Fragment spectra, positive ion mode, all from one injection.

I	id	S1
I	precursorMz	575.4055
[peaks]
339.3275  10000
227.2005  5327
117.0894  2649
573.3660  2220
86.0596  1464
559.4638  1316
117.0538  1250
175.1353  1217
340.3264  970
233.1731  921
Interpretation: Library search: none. No formula scored well. Low-mass fragments fit 117.0538 C5H9O3+, 86.0596 C4H8NO+. Retention time: 520 s.

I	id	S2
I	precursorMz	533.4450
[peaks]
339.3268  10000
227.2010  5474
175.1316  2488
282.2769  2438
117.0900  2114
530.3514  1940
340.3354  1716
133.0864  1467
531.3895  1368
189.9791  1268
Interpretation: Tentative composition C32H63NaO2P+. Retention time: 524 s.

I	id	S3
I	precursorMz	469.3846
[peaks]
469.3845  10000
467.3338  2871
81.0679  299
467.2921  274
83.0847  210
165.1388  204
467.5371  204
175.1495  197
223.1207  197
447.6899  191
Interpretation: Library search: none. No formula scored well. Low-mass fragments fit 165.1388 C10H17N2+, 83.0847 C6H11+. Retention time: 514 s.

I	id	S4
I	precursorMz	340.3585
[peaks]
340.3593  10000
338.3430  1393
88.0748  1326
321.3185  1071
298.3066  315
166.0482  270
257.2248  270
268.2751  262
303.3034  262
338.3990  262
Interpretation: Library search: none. No formula scored well. Low-mass fragments fit 88.0748 C4H10NO+. Retention time: 516 s.

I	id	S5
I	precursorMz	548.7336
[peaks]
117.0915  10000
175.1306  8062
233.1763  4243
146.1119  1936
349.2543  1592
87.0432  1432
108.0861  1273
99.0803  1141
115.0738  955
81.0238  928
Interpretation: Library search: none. No formula scored well. Low-mass fragments fit 117.0915 C6H13O2+, 87.0432 C4H7O2+. Retention time: 533 s.

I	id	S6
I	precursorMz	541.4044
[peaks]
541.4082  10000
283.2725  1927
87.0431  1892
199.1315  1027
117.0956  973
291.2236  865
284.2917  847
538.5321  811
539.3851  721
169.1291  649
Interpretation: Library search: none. No formula scored well. Low-mass fragments fit 87.0431 C4H7O2+. Retention time: 517 s.

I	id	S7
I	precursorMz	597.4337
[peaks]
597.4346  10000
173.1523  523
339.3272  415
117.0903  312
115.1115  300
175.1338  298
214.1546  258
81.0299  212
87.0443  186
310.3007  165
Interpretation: Tentative composition C32H62NaO8+. Another ion of the same compound would help confirm this. (p = 0.78). Retention time: 524 s.
Assigned peaks: m/z 87.0443 C4H7O2+; m/z 115.1115 C7H15O+; m/z 117.0903 C6H13O2+; m/z 173.1523 C10H21O2+; m/z 339.3272 C22H43O2+; m/z 597.4346 C32H62NaO8+ (precursor)

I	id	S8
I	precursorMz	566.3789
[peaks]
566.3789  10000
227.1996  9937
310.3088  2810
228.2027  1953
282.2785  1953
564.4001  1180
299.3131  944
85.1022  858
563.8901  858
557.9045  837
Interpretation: Tentative composition C28H57NO8P+. This scan alone may not settle the call. (p = 0.68). Retention time: 521 s.
Assigned peaks: m/z 227.1996 C14H27O2+; m/z 282.2785 C18H36NO+; m/z 310.3088 C20H40NO+; m/z 566.3789 C28H57NO8P+ (precursor)

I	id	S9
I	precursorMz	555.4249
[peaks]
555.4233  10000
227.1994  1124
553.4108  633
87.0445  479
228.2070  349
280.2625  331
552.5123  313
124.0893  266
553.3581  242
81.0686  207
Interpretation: Tentative composition C30H60NaO7+. This scan alone may not settle the call. Retention time: 522 s.

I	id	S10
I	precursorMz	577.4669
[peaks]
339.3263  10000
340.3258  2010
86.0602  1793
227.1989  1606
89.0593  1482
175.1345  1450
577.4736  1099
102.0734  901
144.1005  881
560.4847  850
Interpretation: Tentative composition C32H65O8+. This scan alone may not settle the call. (p = 0.79). Retention time: 522 s.
Assigned peaks: m/z 227.1989 C14H27O2+; m/z 339.3263 C22H43O2+

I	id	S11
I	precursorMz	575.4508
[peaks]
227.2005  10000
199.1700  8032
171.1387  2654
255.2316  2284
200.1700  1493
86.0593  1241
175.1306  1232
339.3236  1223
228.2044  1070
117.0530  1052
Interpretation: Tentative composition C32H63O8+. This scan alone may not settle the call. (p = 0.82). Retention time: 525 s.
Assigned peaks: m/z 199.1700 C12H23O2+; m/z 227.2005 C14H27O2+; m/z 255.2316 C16H31O2+; m/z 339.3236 C22H43O2+

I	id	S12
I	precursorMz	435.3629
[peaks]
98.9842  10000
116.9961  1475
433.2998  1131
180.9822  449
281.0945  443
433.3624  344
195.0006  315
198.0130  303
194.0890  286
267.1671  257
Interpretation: Tentatively Tris(2-ethylhexyl)phosphate, CCCCC(CC)COP(=O)(OCC(CC)CCCC)OCC(CC)CCCC (C24H51O4P, [M+H]+). Likely class: Organic phosphoric acids and derivatives. (p = 0.65). Retention time: 526 s.
Chance of each structure for C24H51O4P [M+H]+: Tris(2-ethylhexyl)phosphate, CCCCC(CC)COP(=O)(OCC(CC)CCCC)OCC(CC)CCCC (0.65); dodecyl dihexyl phosphate, CCCCCCCCCCCCOP(=O)(OCCCCCC)OCCCCCC (0.05); something else (0.30)
Assigned peaks: m/z 98.9842 H4O4P+

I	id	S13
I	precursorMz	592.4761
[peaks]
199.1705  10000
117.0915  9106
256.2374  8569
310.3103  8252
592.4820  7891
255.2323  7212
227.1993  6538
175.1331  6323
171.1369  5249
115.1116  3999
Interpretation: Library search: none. No formula scored well. Low-mass fragments fit 117.0915 C6H13O2+. Retention time: 528 s.

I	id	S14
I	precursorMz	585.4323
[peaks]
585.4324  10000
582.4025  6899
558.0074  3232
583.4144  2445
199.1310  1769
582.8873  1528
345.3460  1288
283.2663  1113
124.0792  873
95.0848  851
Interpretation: Tentative composition C31H62NaO8+. This scan alone may not settle the call. Retention time: 515 s.

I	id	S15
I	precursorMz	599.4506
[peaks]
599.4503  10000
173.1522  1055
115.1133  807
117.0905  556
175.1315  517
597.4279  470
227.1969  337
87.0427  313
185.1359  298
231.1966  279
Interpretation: Tentative composition C32H64NaO8+. Another ion of the same compound would help confirm this. Retention time: 522 s.

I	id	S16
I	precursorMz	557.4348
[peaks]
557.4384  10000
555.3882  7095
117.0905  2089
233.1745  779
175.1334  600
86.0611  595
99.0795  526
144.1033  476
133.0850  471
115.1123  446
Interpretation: Tentative composition C30H62NaO7+. Another ion of the same compound would help confirm this. Retention time: 513 s.

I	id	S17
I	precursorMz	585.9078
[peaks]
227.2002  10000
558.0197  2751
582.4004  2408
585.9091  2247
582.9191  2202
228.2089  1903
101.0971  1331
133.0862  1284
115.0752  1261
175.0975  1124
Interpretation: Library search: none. No formula scored well. Retention time: 518 s.

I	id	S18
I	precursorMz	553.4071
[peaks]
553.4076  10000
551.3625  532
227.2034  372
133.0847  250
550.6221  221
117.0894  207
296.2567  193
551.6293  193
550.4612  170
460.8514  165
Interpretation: Tentative composition C30H58NaO7+. This scan alone may not settle the call. Retention time: 528 s.

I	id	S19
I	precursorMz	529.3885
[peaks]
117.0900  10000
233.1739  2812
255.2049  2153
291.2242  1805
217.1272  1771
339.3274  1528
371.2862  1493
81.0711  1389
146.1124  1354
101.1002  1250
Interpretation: Tentative composition C33H53O5+. Much of the strong signal is not assigned to this ion. Retention time: 526 s.

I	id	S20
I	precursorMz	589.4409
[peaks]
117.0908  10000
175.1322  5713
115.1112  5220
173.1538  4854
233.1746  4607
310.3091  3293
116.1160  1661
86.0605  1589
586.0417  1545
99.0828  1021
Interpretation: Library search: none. Tentative formulas, best first: C31H61N2O8+ 0.09. Low-mass fragments fit 173.1538 C10H21O2+, 86.0605 C4H8NO+. Retention time: 522 s.

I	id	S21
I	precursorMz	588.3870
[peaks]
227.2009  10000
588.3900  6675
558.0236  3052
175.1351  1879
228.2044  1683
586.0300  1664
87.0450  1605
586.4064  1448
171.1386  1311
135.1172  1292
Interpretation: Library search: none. No formula scored well. Low-mass fragments fit 171.1386 C10H19O2+, 135.1172 C10H15+. Retention time: 519 s.

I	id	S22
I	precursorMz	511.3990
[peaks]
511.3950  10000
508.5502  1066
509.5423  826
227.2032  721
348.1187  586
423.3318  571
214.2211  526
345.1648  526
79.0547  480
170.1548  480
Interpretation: Tentative composition C28H56NaO6+. This scan alone may not settle the call. Retention time: 524 s.

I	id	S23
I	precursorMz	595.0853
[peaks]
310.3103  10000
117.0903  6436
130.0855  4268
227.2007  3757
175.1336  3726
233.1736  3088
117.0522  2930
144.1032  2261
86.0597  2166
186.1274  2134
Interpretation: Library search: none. No formula scored well. Low-mass fragments fit 86.0597 C4H8NO+. Retention time: 532 s.

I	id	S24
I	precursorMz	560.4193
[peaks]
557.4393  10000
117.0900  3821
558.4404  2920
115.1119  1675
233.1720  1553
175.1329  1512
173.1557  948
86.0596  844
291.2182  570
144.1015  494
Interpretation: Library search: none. No formula scored well. Low-mass fragments fit 115.1119 C7H15O+, 86.0596 C4H8NO+. Retention time: 513 s.

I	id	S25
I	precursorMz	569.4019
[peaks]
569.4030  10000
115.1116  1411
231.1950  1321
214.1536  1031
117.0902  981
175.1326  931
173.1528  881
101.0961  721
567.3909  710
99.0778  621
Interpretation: Tentative composition C30H58NaO8+. This scan alone may not settle the call. Retention time: 513 s.

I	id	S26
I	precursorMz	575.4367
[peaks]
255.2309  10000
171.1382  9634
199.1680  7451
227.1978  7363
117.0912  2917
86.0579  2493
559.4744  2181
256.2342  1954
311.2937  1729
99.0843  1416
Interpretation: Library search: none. No formula scored well. Low-mass fragments fit 171.1382 C10H19O2+, 117.0912 C6H13O2+. Retention time: 528 s.

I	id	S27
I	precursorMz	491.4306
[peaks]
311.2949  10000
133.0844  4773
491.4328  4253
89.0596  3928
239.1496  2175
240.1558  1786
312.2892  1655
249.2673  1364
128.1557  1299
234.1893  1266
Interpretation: Composition C28H59O6+; not identified further. This scan alone may not settle the call. Much of the strong signal is not assigned to this ion. Retention time: 514 s.

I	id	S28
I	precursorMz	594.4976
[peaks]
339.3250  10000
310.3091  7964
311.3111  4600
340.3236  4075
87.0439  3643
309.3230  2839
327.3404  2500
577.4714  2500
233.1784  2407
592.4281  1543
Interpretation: Tentative composition C32H68NO8+. This scan alone may not settle the call. Retention time: 521 s.

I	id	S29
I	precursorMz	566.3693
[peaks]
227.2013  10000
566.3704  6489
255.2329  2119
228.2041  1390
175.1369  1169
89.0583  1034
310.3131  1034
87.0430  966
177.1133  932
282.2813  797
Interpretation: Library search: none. No formula scored well. Low-mass fragments fit 87.0430 C4H7O2+. Retention time: 520 s.

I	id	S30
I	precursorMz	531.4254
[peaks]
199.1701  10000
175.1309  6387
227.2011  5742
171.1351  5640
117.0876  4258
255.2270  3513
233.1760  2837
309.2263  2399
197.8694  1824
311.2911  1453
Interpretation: Tentative composition C30H59O7+. Retention time: 530 s.

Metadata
Source: Homo sapiens
MS platform: maXis impact HD
Study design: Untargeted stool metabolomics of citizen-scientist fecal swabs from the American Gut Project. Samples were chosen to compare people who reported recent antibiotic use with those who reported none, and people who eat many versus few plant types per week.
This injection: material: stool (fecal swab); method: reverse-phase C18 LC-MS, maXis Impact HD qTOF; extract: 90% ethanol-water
Title: American Gut Phase 1 - Metabolomics
Tags: human, stool, fecal, metabolome
